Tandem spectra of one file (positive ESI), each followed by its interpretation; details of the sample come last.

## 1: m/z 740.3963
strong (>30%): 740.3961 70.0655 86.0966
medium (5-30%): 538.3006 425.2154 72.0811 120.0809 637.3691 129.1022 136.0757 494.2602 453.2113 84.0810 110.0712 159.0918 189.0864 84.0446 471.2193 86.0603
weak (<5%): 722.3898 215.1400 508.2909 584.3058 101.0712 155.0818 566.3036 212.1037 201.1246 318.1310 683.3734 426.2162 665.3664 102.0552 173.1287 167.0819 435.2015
Ion formula probably C35H55N7NaO9+. Another ion of the same compound would help confirm this. (p = 0.72). Elutes at 3.3 min.
Peaks: m/z 70.0655 C4H8N+ | m/z 72.0811 C4H10N+ | m/z 84.0446 C4H6NO+ | m/z 84.0810 C5H10N+ | m/z 86.0603 C4H8NO+ | m/z 86.0966 C5H12N+ | m/z 101.0712 C4H9N2O+ | m/z 102.0552 C4H8NO2+ | m/z 110.0712 C5H8N3+ | m/z 120.0809 C8H10N+ | m/z 136.0757 C8H10NO+ | m/z 155.0818 C7H11N2O2+ | m/z 159.0918 C10H11N2+ | m/z 167.0819 C8H11N2O2+ | m/z 173.1287 C8H17N2O2+ | m/z 212.1037 C9H14N3O3+ | m/z 683.3734 C33H52N6NaO8+ loss of C2H3NO | m/z 740.3961 C35H55N7NaO9+ precursor

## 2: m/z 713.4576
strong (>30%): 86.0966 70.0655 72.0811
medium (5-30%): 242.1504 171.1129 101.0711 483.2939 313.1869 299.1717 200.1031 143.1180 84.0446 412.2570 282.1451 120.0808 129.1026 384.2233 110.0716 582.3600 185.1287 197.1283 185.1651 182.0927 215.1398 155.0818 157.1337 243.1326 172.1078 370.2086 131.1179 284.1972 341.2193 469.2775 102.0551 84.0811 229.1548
Ion formula probably C33H61N8O9+. (p = 0.53). Elutes at 3.3 min.
Peaks: m/z 70.0655 C4H8N+ | m/z 72.0811 C4H10N+ | m/z 84.0446 C4H6NO+ | m/z 84.0811 C5H10N+ | m/z 86.0966 C5H12N+ | m/z 101.0711 C4H9N2O+ | m/z 102.0551 C4H8NO2+ | m/z 110.0716 C5H8N3+ | m/z 120.0808 C8H10N+ | m/z 131.1179 C6H15N2O+ | m/z 143.1180 C7H15N2O+ | m/z 155.0818 C7H11N2O2+ | m/z 157.1337 C8H17N2O+ | m/z 171.1129 C8H15N2O2+ | m/z 172.1078 C7H14N3O2+ | m/z 182.0927 C8H12N3O2+ | m/z 185.1287 C9H17N2O2+ | m/z 185.1651 C10H21N2O+ | m/z 197.1283 C10H17N2O2+ | m/z 200.1031 C8H14N3O3+ | m/z 215.1398 C10H19N2O3+ | m/z 229.1548 C11H21N2O3+ | m/z 242.1504 C11H20N3O3+ | m/z 282.1451 C13H20N3O4+ | m/z 284.1972 C14H26N3O3+ | m/z 412.2570 C19H34N5O5+ | m/z 469.2775 C21H37N6O6+ | m/z 582.3600 C27H48N7O7+

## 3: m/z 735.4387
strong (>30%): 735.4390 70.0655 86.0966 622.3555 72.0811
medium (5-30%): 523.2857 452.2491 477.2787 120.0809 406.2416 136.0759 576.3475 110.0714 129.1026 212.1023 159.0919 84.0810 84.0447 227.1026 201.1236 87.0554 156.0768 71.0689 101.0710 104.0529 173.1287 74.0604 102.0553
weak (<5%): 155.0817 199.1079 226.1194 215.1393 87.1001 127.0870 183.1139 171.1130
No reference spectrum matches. No formula scored well. By mass alone: 173.1287 C8H17N2O2+, 159.0919 C10H11N2+, 156.0768 C6H10N3O2+, 136.0759 C8H10NO+, 120.0809 C8H10N+, 110.0714 C5H8N3+, 102.0553 C4H8NO2+, 101.0710 C4H9N2O+, 87.0554 C3H7N2O+, 86.0966 C5H12N+, 84.0810 C5H10N+, 84.0447 C4H6NO+, 74.0604 C3H8NO+, 72.0811 C4H10N+, 70.0655 C4H8N+. Often a marker: 136.0759 (tyrosine immonium), 120.0809 (phenylalanine immonium), 110.0714 (histidine immonium); isomers are possible. Elutes at 3.3 min.

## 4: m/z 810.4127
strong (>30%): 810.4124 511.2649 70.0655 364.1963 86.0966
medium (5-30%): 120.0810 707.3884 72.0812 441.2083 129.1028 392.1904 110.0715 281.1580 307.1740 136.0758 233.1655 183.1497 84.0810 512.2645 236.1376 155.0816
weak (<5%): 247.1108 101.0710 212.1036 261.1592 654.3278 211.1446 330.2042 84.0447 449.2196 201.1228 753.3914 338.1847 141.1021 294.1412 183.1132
C37H57N9NaO10+; most likely C37H57N9O10 as [M+Na]+. No structure assigned. Another ion of the same compound would help confirm this. (p = 0.75). Elutes at 3.3 min.
Peaks: m/z 70.0655 C4H8N+ | m/z 72.0812 C4H10N+ | m/z 84.0447 C4H6NO+ | m/z 84.0810 C5H10N+ | m/z 86.0966 C5H12N+ | m/z 101.0710 C4H9N2O+ | m/z 110.0715 C5H8N3+ | m/z 120.0810 C8H10N+ | m/z 136.0758 C8H10NO+ | m/z 155.0816 C7H11N2O2+ | m/z 183.1497 C10H19N2O+ | m/z 201.1228 C9H17N2O3+ | m/z 211.1446 C11H19N2O2+ | m/z 212.1036 C9H14N3O3+ | m/z 233.1655 C14H21N2O+ | m/z 261.1592 C15H21N2O2+ | m/z 810.4124 C37H57N9NaO10+ precursor

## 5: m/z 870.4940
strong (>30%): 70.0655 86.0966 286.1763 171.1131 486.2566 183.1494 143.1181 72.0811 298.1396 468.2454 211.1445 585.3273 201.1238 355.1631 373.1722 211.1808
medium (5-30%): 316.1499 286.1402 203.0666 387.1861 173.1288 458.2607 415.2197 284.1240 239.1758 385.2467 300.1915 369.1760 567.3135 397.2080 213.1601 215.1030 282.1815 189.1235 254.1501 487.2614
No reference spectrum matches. No formula scored well. By mass alone: 173.1288 C8H17N2O2+, 171.1131 C8H15N2O2+, 143.1181 C7H15N2O+, 86.0966 C5H12N+, 72.0811 C4H10N+, 70.0655 C4H8N+. Often a marker: 86.0966 (leucine or isoleucine immonium), 70.0655 (proline immonium); isomers are possible. Elutes at 3.3 min.

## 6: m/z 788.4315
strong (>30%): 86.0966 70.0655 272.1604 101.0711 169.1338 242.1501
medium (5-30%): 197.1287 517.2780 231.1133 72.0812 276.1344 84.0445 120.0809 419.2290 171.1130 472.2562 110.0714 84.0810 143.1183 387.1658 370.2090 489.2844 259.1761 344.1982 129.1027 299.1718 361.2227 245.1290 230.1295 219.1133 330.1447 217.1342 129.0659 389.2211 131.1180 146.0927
C37H58N9O10+; most likely C37H57N9O10 as [M+H]+. No structure assigned. Class: Polypeptides. (p = 0.80). Elutes at 3.3 min.
Peaks: m/z 70.0655 C4H8N+ | m/z 72.0812 C4H10N+ | m/z 84.0445 C4H6NO+ | m/z 84.0810 C5H10N+ | m/z 86.0966 C5H12N+ | m/z 101.0711 C4H9N2O+ | m/z 110.0714 C5H8N3+ | m/z 120.0809 C8H10N+ | m/z 129.0659 C5H9N2O2+ | m/z 131.1180 C6H15N2O+ | m/z 143.1183 C7H15N2O+ | m/z 146.0927 C5H12N3O2+ | m/z 169.1338 C9H17N2O+ | m/z 171.1130 C8H15N2O2+ | m/z 197.1287 C10H17N2O2+ | m/z 217.1342 C13H17N2O+ | m/z 219.1133 C12H15N2O2+ | m/z 230.1295 C13H16N3O+ | m/z 231.1133 C13H15N2O2+ | m/z 242.1501 C11H20N3O3+ | m/z 245.1290 C14H17N2O2+ | m/z 259.1761 C11H23N4O3+ | m/z 272.1604 C12H22N3O4+ | m/z 276.1344 C14H18N3O3+ | m/z 330.1447 C17H20N3O4+ | m/z 344.1982 C19H26N3O3+

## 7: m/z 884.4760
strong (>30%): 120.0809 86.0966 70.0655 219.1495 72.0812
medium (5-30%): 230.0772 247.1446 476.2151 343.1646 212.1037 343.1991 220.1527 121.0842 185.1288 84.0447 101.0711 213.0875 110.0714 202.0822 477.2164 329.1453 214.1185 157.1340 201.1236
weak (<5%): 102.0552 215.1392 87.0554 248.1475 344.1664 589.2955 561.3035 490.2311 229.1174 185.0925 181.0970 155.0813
C39H66N9O14+; most likely C39H65N9O14 as [M+H]+. No structure assigned. A better scan would help confirm this. (p = 0.80). Elutes at 3.3 min.
Peaks: m/z 70.0655 C4H8N+ | m/z 72.0812 C4H10N+ | m/z 84.0447 C4H6NO+ | m/z 86.0966 C5H12N+ | m/z 87.0554 C3H7N2O+ | m/z 101.0711 C4H9N2O+ | m/z 102.0552 C4H8NO2+ | m/z 110.0714 C5H8N3+ | m/z 120.0809 C8H10N+ | m/z 157.1340 C8H17N2O+ | m/z 181.0970 C9H13N2O2+ | m/z 185.0925 C8H13N2O3+ | m/z 185.1288 C9H17N2O2+ | m/z 201.1236 C9H17N2O3+ | m/z 202.0822 C7H12N3O4+ | m/z 212.1037 C9H14N3O3+ | m/z 213.0875 C9H13N2O4+ | m/z 214.1185 C9H16N3O3+ | m/z 215.1392 C10H19N2O3+ | m/z 219.1495 C13H19N2O+ | m/z 230.0772 C8H12N3O5+ | m/z 247.1446 C14H19N2O2+

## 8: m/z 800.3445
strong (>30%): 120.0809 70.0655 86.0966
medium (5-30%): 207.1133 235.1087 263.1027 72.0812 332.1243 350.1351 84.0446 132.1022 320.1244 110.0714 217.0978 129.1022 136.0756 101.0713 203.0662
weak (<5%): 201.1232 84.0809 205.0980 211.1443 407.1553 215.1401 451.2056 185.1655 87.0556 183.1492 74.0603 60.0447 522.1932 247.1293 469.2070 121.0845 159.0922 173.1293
Ion formula probably C37H50N7O13+. (p = 0.79). Elutes at 3.3 min.
Peaks: m/z 70.0655 C4H8N+ | m/z 72.0812 C4H10N+ | m/z 84.0446 C4H6NO+ | m/z 86.0966 C5H12N+ | m/z 101.0713 C4H9N2O+ | m/z 110.0714 C5H8N3+ | m/z 120.0809 C8H10N+ | m/z 132.1022 C6H14NO2+ | m/z 136.0756 C8H10NO+ | m/z 203.0662 C7H11N2O5+ | m/z 207.1133 C11H15N2O2+ | m/z 217.0978 C12H13N2O2+ | m/z 235.1087 C12H15N2O3+ | m/z 263.1027 C13H15N2O4+ | m/z 332.1243 C16H18N3O5+

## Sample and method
Species: Mus musculus
MS platform: Q Exactive
This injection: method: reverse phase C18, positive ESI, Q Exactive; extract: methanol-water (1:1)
Dataset: ABX 3D Mouse Plates 1-16
Keywords: 3DMouse
MassIVE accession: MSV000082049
